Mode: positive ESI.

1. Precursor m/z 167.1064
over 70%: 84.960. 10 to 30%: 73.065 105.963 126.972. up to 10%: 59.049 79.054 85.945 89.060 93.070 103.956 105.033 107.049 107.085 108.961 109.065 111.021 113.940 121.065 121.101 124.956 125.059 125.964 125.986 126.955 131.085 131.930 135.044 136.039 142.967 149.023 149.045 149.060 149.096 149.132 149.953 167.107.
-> Ion C10H15O2+, likely [M+H]+ of C10H14O2; structure open. Some main peaks are unassigned, so the spectrum may be mixed. Observed at 173 s.

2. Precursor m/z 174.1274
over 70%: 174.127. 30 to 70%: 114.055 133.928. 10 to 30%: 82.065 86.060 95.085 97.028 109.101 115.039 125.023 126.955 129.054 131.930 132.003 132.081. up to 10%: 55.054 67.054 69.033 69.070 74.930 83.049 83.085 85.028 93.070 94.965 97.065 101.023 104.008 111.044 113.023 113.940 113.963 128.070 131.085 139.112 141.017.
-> Tentative composition C12H16N+. A better scan would help confirm this. Some main peaks are unassigned, so the spectrum may be mixed. Observed at 173 s.

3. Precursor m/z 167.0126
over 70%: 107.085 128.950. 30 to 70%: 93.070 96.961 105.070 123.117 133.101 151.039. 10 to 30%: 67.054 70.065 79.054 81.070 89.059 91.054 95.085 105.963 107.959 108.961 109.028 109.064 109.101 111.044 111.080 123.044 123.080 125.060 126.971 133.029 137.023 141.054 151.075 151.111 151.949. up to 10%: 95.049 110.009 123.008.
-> Unassigned. Observed at 174 s.

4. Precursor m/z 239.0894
over 70%: 105.033 [C7H5O+] 163.075 [C10H11O2+ loss of H5NaO3]. 10 to 30%: 59.049 [C3H7O+] 221.083 239.086 [C10H16NaO5+ (precursor)]. up to 10%: 66.078 89.059 [C4H9O2+] 91.054 [C7H7+] 95.085 105.911 113.963 115.039 [C5H7O3+] 137.963 140.035 140.047 143.034 [C6H7O4+ loss of C4H9NaO] 149.059 162.970 164.079 175.149 177.054.
-> [M+Na]+ of C10H16O5; best candidate, uncertain: Lactone G (AA-DEG), O=C1CCCCC(=O)OCCOCCO1. Another ion of the same compound would help confirm this. Observed at 175 s.

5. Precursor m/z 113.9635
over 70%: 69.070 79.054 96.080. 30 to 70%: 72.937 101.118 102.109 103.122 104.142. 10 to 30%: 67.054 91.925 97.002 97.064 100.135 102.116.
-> No confident match or formula. Observed at 176 s.

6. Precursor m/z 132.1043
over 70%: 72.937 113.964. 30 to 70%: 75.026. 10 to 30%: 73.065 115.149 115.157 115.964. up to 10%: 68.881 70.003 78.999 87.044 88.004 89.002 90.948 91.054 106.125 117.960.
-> Unknown. Observed at 176 s.

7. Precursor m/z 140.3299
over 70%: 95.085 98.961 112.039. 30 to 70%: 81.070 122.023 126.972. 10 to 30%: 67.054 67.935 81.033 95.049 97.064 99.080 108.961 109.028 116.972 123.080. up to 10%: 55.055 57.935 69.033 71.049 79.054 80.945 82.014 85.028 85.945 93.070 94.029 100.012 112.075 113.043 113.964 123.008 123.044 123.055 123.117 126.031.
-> Unassigned. Observed at 176 s.

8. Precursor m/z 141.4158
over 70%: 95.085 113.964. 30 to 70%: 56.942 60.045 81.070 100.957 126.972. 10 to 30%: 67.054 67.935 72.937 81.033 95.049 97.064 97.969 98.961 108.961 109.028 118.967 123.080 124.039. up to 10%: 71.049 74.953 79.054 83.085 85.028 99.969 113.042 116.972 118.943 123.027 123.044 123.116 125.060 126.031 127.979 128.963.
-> Unassigned. Observed at 176 s.

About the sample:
Organisms in the study include: Aspergillaceae sp., Meruliaceae sp.
Acquired on: Q Exactive Plus
Preparation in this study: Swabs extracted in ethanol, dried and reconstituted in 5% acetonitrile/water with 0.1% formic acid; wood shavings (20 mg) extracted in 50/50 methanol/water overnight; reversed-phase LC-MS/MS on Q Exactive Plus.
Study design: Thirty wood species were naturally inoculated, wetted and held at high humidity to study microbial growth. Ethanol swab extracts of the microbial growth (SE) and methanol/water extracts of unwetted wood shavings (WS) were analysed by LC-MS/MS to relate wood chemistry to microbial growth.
Material: unwetted wood shavings
Extract: 50/50 methanol/water
Title: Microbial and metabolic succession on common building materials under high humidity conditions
